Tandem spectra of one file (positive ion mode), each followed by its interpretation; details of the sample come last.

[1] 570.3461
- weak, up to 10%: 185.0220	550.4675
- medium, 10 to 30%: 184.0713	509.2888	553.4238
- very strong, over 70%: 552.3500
Ion formula C30H51NO7P+; adduct and structure open. The selected precursor is its M+2 isotope peak. Retention time: 882 s.

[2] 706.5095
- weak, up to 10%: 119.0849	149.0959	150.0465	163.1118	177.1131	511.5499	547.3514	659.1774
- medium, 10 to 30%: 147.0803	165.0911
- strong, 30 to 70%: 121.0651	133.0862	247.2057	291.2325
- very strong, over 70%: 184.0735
Fragments with one fitting formula: 133.0862 C6H13O3+, 121.0651 C8H9O+. Commonly read as 133.0862 (polyethylene glycol unit), though other structures fit. Retention time: 883 s.

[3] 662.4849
- weak, up to 10%: 131.0703 [C6H11O3+]	149.0958 [C10H13O+]	163.1118 [C11H15O+]	191.1078 [C12H15O2+]	273.2229 [C19H29O+]	617.4255 [C33H61O10+]
- medium, 10 to 30%: 121.0649 [C8H9O+]	147.0804 [C10H11O+]	165.0914 [C10H13O2+]	177.1123	209.1170 [C12H17O3+]	662.4846 [C35H68NO10+ (precursor)]
- strong, 30 to 70%: 247.2057 [C17H27O+]
- very strong, over 70%: 133.0861	291.2324 [C19H31O2+]
Ion C35H68NO10+, likely [M+NH4]+ of C35H64O10; structure open. (p = 0.85). Retention time: 884 s.
Chance of each structure for C35H64O10 [M+NH4]+: CCCCCCCCCc1ccc(OCCOCCOCCOCCOCCOCCOCCOCCOCCOCC)cc1, p=0.18; CCCCCCCCCCCc1ccc(OCCOCCOCCOCCOCCOCCOCCOCCOCCO)cc1 (in silico), p=0.04; none of these, p=0.78

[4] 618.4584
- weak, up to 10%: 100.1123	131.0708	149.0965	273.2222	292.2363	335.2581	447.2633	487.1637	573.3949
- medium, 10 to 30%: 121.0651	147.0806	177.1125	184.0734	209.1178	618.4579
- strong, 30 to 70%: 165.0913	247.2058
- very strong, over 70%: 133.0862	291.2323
Ranked ion formulas (unconfirmed): C33H64NO9+, score 0.56. Assuming C33H64NO9+: peaks explained: 335.2581 C21H35O3+, 291.2323 C19H31O2+, 273.2222 C19H29O+, 247.2058 C17H27O+, 209.1178 C12H17O3+, 165.0913 C10H13O2+, 149.0965 C10H13O+, 147.0806 C10H11O+, 131.0708 C6H11O3+, 121.0651 C8H9O+. Retention time: 899 s.

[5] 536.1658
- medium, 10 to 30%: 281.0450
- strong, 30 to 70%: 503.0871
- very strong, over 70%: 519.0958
Reads as siloxane background ion. A better scan would help confirm this. (p = 0.93). Retention time: 901 s.

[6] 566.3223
- weak, up to 10%: 146.9820 [C2H5NaO4P+]
- medium, 10 to 30%: 566.3220 [C28H50NNaO7P+ (precursor)]
- strong, 30 to 70%: 104.1073 [C5H14NO+]
- very strong, over 70%: 507.2489 [C25H41NaO7P+]
Probably LPC 20:4, C28H50NO7P, as [M+Na]+. (p = 0.89). Retention time: 903 s.

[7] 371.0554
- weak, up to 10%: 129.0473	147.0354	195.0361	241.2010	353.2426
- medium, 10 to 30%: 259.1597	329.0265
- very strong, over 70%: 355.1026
Reads as metal adduct ion. A better scan would help confirm this. (p = 0.64). Retention time: 907 s.

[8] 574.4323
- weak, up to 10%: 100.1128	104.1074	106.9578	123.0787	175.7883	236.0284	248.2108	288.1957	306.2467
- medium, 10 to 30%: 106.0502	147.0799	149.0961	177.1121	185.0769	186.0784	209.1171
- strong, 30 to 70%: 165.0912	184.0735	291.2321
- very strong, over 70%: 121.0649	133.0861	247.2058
Fragments with one fitting formula: 133.0861 C6H13O3+, 121.0649 C8H9O+, 106.0502 C3H8NO3+, 104.1074 C5H14NO+, 100.1128 C6H14N+. Commonly read as 133.0861 (polyethylene glycol unit), though other structures fit. Retention time: 909 s.

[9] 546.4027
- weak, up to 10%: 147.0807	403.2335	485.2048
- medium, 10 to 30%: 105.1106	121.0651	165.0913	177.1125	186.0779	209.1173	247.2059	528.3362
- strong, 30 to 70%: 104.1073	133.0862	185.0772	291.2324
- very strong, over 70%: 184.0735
Fragments with one fitting formula: 133.0862 C6H13O3+, 121.0651 C8H9O+, 104.1073 C5H14NO+. Commonly read as 133.0862 (polyethylene glycol unit), 104.1073 (choline), though other structures fit. Retention time: 914 s.

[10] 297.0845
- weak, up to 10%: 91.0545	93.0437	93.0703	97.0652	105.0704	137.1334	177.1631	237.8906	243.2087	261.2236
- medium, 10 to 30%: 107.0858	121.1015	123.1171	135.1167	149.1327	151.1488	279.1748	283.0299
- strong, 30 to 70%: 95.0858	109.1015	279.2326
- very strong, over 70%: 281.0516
Fragments with one fitting formula: 107.0858 C8H11+, 105.0704 C8H9+, 97.0652 C6H9O+, 95.0858 C7H11+, 93.0703 C7H9+, 91.0545 C7H7+. Retention time: 916 s.

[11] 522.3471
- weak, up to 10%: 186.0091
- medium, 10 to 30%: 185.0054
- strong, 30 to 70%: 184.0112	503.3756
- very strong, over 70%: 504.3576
Ion formula probably C26H51NO7P+. The selected precursor is its M+2 isotope peak. Retention time: 921 s.

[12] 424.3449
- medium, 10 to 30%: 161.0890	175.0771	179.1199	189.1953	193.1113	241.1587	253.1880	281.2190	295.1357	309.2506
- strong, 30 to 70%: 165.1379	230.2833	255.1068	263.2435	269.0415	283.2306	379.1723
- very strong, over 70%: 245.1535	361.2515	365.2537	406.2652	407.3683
No annotation. Retention time: 932 s.

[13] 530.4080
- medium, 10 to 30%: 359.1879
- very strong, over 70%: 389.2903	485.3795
Ion formula probably C29H56NO7+. A better scan would help confirm this. Retention time: 935 s.

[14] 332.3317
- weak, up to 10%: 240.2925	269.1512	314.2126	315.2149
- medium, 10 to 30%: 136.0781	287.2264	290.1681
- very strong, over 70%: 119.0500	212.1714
Ion formula C23H42N+; adduct and structure open. A better scan would help confirm this. Some main peaks are unassigned, so the spectrum may be mixed. Retention time: 938 s.

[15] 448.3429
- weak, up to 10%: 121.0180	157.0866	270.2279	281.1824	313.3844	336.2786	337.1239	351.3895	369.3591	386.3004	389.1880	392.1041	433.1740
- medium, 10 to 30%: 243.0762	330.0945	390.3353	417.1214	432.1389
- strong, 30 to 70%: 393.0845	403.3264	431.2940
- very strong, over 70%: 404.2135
Ion formula probably C27H46NO4+. A better scan would help confirm this. Some main peaks are unassigned, so the spectrum may be mixed. Retention time: 944 s.

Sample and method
Sample origin: Mus musculus
MS platform: LTQ Orbitrap Velos Pro
Preparation in this study: Lung homogenized in ammonium bicarbonate; MPLEx chloroform/methanol extraction, lipid (organic) phase analysed by LC-MS/MS on LTQ Orbitrap Velos Pro, positive mode.
Sample: method: lipidomics LC-MS/MS positive mode, LTQ Orbitrap Velos Pro; material: lung; time: 2 days
Dataset: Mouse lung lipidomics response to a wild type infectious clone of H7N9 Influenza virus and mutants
Tags: omics, lipidomics, H7N9
Repository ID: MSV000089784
